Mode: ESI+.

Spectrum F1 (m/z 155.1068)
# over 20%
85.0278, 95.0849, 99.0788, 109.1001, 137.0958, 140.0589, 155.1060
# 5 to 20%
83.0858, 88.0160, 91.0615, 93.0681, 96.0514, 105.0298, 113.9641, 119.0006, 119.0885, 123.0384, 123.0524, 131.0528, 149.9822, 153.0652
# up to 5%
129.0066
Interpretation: Ion formula C9H15O2+; adduct and structure open. RT = 206 s

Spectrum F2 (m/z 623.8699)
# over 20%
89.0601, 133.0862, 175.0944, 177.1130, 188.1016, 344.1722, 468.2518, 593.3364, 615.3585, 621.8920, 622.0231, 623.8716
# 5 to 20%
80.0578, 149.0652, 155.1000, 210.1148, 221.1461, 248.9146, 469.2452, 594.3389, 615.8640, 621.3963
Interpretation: Low-mass fragments fit 133.0862 C6H13O3+, 89.0601 C4H9O2+. Often a marker: 133.0862 (polyethylene glycol unit), 89.0601 (polyethylene glycol unit); isomers are possible. Formula: undetermined. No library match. RT = 210 s

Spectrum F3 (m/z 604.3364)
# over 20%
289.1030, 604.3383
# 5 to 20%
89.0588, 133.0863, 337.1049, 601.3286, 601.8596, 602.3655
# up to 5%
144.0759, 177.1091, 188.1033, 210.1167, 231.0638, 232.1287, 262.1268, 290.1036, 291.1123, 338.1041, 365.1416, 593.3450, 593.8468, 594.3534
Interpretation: Low-mass fragments fit 144.0759 C5H10N3O2+, 133.0863 C6H13O3+, 89.0588 C4H9O2+. Often a marker: 133.0863 (polyethylene glycol unit), 89.0588 (polyethylene glycol unit); isomers are possible. Formula: undetermined. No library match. RT = 207 s

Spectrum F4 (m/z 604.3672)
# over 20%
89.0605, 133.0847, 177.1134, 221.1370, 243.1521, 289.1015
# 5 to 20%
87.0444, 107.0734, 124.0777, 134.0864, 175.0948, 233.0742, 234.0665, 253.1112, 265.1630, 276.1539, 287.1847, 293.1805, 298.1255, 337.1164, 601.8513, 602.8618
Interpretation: Ion formula C30H54NO11+; adduct and structure open. This scan alone may not settle the call. RT = 210 s

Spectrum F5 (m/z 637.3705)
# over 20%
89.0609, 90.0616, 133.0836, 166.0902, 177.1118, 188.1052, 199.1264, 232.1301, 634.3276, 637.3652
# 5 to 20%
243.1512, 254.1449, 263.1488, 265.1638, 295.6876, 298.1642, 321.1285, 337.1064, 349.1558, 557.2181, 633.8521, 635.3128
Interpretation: Tentative composition C36H54NaO8+. This scan alone may not settle the call. RT = 211 s

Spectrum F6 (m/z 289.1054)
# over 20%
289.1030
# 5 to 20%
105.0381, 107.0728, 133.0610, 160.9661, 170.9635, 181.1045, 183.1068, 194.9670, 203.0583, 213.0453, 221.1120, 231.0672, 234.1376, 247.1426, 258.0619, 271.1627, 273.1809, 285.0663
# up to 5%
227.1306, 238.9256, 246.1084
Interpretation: Tentative composition C14H18NaO5+. This scan alone may not settle the call. RT = 208 s

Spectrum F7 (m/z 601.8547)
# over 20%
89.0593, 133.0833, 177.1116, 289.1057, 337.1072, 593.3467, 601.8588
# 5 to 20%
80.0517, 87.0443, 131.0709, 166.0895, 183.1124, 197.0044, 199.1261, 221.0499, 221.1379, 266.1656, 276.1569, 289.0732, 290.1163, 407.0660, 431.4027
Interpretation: Low-mass fragments fit 131.0709 C6H11O3+, 89.0593 C4H9O2+, 87.0443 C4H7O2+. Often a marker: 89.0593 (polyethylene glycol unit); isomers are possible. Formula: undetermined. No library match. RT = 208 s

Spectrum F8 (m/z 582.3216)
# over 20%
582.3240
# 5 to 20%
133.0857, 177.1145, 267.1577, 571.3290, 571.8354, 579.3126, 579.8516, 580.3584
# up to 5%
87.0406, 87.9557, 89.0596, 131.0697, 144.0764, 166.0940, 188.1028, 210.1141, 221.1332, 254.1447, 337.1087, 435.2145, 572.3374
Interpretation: Tentative composition C28H49NNaO10+. This ion alone may not settle the call. RT = 204 s

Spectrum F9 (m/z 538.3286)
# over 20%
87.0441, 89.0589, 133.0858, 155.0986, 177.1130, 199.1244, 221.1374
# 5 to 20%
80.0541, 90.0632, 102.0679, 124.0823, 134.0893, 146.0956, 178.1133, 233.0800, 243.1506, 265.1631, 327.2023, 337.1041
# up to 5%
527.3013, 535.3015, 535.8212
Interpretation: Low-mass fragments fit 146.0956 C10H12N+, 89.0589 C4H9O2+, 87.0441 C4H7O2+. Often a marker: 89.0589 (polyethylene glycol unit); isomers are possible. Formula: undetermined. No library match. RT = 202 s

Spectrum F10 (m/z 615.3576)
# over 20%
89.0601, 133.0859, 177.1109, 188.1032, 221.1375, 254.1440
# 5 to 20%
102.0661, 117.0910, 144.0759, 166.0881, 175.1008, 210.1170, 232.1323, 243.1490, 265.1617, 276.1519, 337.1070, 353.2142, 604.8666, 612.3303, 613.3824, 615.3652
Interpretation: Low-mass fragments fit 144.0759 C5H10N3O2+, 133.0859 C6H13O3+, 117.0910 C6H13O2+, 89.0601 C4H9O2+. Often a marker: 133.0859 (polyethylene glycol unit), 89.0601 (polyethylene glycol unit); isomers are possible. Formula: undetermined. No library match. RT = 209 s

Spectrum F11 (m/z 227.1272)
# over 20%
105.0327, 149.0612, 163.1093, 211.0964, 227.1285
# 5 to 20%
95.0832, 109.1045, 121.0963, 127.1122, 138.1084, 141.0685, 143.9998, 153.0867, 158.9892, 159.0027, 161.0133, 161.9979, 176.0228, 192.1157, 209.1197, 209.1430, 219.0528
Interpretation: Ion formula C12H19O4+; adduct and structure open. RT = 212 s

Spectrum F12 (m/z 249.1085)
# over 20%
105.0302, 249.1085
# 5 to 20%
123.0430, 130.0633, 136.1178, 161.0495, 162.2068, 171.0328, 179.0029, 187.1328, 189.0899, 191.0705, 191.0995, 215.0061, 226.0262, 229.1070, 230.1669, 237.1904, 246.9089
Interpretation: Tentative composition C12H18NaO4+. This scan alone may not settle the call. RT = 213 s

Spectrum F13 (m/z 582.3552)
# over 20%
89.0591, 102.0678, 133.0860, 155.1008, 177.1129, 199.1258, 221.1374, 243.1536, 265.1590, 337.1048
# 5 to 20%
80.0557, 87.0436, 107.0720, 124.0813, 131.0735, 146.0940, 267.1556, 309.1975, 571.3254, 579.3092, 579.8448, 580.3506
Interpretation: Low-mass fragments fit 133.0860 C6H13O3+, 89.0591 C4H9O2+, 87.0436 C4H7O2+. Often a marker: 133.0860 (polyethylene glycol unit), 89.0591 (polyethylene glycol unit); isomers are possible. Formula: undetermined. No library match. RT = 207 s

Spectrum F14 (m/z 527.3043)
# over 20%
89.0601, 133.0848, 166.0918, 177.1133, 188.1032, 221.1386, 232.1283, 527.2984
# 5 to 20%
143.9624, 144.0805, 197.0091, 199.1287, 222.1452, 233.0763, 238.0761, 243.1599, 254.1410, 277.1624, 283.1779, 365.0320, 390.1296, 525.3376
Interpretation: Tentative composition C24H47O12+. This scan alone may not settle the call. RT = 202 s

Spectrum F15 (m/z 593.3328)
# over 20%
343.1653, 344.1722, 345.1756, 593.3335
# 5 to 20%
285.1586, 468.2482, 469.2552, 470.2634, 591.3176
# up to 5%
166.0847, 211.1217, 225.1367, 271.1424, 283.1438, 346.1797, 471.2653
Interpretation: Likely formula C33H44N4O6 ([M+H]+, ion C33H45N4O6+). Class: Tetrapyrroles and derivatives. RT = 210 s.
Peak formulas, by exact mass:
  593.3335 precursor
  470.2634 C26H36N3O5+
  469.2552 C28H37O6+
  468.2482 C26H34N3O5+
  344.1722 C19H24N2O4+•
  343.1653 C19H23N2O4+
  285.1586 C17H21N2O2+
  283.1438 C17H19N2O2+
  271.1424 C16H19N2O2+
  211.1217 C14H15N2+
Candidates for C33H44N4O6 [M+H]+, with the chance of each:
  CCC1=C(C)C(=O)NC1CC1=NC(=Cc2[nH]c(CC3NC(=O)C(CC)C3C)c(C)c2CCC(=O)O)C(CCC(=O)O)=C1C (in silico), p=0.12
  CCC=C(C)C(Cc1[nH]c(C=C2N=C(CC3NC(=O)C(C)=C3CC)C(C)=C2CCC(=O)O)c(CCC(=O)O)c1C)NC=O, p=0.04
  none of these, p=0.84

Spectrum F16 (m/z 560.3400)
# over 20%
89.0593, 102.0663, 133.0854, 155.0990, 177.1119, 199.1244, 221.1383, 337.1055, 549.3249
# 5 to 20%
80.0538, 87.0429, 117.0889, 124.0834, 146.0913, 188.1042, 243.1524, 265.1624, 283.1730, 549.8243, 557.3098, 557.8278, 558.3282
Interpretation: Tentative composition C28H50NO10+. This scan alone may not settle the call. RT = 204 s.
Peak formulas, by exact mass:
  221.1383 C10H21O5+
  177.1119 C8H17O4+
  133.0854 C6H13O3+
  89.0593 C4H9O2+

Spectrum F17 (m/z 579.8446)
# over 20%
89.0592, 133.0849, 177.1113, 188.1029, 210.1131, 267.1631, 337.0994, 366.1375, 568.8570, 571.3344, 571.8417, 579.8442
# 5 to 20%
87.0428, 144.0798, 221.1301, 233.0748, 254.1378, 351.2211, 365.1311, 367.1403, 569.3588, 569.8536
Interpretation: Low-mass fragments fit 144.0798 C10H10N+, 89.0592 C4H9O2+. Often a marker: 89.0592 (polyethylene glycol unit); isomers are possible. Formula: undetermined. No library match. RT = 205 s

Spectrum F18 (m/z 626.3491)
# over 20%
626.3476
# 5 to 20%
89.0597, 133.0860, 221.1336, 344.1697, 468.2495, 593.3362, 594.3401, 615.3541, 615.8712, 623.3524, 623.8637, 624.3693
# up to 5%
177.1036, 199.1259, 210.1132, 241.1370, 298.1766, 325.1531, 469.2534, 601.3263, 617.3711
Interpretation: Tentative composition C30H53NNaO11+. This ion alone may not settle the call. RT = 210 s

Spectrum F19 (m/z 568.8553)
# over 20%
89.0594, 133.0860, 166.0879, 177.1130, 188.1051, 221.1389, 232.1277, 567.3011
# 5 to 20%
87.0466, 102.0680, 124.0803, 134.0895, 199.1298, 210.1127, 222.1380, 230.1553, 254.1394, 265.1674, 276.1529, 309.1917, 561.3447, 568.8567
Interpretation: Low-mass fragments fit 133.0860 C6H13O3+, 89.0594 C4H9O2+. Often a marker: 133.0860 (polyethylene glycol unit), 89.0594 (polyethylene glycol unit); isomers are possible. Formula: undetermined. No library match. RT = 205 s

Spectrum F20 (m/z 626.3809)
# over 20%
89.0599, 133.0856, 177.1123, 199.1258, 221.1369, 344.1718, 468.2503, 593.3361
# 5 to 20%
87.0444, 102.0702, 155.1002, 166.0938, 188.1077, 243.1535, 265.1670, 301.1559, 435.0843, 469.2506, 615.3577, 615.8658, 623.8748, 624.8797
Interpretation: Tentative composition C33H57NO8P+. RT = 211 s.
Peak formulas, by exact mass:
  468.2503 C24H39NO6P+
  301.1559 C15H26O4P+
  265.1670 C15H23NO3+•
  188.1077 C12H14NO+
  87.0444 C4H7O2+

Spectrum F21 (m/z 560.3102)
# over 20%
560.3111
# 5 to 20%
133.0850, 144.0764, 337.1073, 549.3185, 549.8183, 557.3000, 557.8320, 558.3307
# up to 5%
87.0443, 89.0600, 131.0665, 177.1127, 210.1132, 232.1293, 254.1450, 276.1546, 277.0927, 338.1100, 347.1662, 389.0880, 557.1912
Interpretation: Low-mass fragments fit 144.0764 C5H10N3O2+, 89.0600 C4H9O2+, 87.0443 C4H7O2+. Often a marker: 89.0600 (polyethylene glycol unit); isomers are possible. Formula: undetermined. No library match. RT = 203 s

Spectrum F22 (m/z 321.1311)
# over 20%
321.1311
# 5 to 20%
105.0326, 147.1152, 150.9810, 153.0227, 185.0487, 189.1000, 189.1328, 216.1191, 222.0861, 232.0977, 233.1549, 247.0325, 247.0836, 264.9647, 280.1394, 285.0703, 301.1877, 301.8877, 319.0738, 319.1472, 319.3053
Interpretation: Tentative composition C15H22NaO6+. This scan alone may not settle the call. RT = 208 s

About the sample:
Source: Homo sapiens
MS platform: maXis
Material: feces
Data set: Danone fermentation study
